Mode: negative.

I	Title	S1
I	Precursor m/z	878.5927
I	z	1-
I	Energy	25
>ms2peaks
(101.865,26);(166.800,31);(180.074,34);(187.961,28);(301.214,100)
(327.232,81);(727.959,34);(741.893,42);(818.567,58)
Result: Tentative composition C49H85NO10P-. Much of the strong signal is not assigned to this ion. Observed at 1349 s.

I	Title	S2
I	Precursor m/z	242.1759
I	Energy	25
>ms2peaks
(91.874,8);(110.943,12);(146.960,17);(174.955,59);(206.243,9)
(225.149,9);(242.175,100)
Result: Tentative composition C13H24NO3-. This spectrum alone may not be enough to confirm it. Observed at 1350 s.

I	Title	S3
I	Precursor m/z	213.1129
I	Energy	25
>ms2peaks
(87.007,9);(118.923,36);(125.096,11) C8H13O-;(151.112,18) C10H15O-;(163.915,9)
(169.086,25) C9H13O3-;(169.123,25) C10H17O2-;(195.102,19) C11H15O3-;(197.991,14);(204.061,11)
(213.112,100) precursor
Result: Tentative composition C11H17O4-. Estimated probability 0.80. The spectrum may be mixed. Observed at 1369 s.

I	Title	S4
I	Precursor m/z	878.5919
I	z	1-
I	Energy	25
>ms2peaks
(81.566,49);(110.943,54);(122.502,50);(327.233,100) C22H31O2-;(818.571,71) C47H81NO8P-
Result: Tentative composition C49H85NO10P-. Class: Glycerophospholipids. Estimated probability 0.76. Observed at 1370 s.

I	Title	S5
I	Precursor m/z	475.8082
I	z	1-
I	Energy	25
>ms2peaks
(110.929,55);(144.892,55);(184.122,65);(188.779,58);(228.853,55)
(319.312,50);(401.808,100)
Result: Reads as inorganic or metal-containing ion. Estimated probability 0.65. Observed at 1389 s.

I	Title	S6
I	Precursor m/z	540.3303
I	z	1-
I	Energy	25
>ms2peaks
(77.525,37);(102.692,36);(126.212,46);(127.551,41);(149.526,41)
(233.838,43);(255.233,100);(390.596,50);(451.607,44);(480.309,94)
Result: Tentatively the lipid LPC 16:0 (C24H50NO7P, [M+HCOO]-). Much of the strong signal is not assigned to this ion. Observed at 1390 s.

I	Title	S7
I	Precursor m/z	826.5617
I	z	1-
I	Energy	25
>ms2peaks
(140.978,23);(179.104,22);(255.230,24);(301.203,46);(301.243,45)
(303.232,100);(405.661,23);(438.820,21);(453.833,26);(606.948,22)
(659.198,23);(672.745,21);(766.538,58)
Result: Tentative composition C45H81NO10P-. Observed at 1393 s.

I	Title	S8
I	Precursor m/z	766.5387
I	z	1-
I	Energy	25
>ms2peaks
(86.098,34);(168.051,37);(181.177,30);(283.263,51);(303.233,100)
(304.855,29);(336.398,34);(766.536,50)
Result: Likely the lipid PE 38:4 (C43H78NO8P, [M-H]-). Observed at 1402 s.

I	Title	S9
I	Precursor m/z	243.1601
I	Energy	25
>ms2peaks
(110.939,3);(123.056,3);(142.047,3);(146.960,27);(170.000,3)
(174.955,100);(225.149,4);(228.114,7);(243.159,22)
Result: Tentative composition C13H23O4-. Much of the strong signal is not assigned to this ion. The spectrum may be mixed. Observed at 1423 s.

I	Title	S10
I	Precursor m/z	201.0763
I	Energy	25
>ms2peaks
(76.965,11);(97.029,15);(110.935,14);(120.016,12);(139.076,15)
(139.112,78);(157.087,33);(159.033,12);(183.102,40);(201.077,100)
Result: Losses from the precursor: CO2 to 157.087. The spectrum may be mixed. Observed at 1435 s.

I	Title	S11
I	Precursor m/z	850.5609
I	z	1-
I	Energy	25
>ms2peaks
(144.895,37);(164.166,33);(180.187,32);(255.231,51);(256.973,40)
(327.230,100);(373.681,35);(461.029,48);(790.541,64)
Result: Tentative composition C47H81NO10P-. Observed at 1435 s.

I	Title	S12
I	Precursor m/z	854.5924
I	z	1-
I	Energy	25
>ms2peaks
(103.078,28);(301.217,100) C20H29O2-;(303.232,63) C20H31O2-;(454.719,27);(533.102,32)
Result: C47H85NO10P-; most likely C46H84NO8P as [M+HCOO]-. No structure assigned. Class: Glycerophospholipids. Estimated probability 0.81. Observed at 1440 s.

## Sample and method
Source: Mus musculus
MS platform: Thermo Q Exactive Plus Orbitrap
Preparation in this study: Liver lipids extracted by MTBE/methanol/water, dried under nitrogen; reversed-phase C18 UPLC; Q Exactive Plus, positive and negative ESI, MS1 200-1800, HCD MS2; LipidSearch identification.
Treatment: 24 h fasting then N-acetylcysteine
Time: 3 h NAC
Material: liver
Genotype: wild type
Method: negative mode, reversed phase C18
Study: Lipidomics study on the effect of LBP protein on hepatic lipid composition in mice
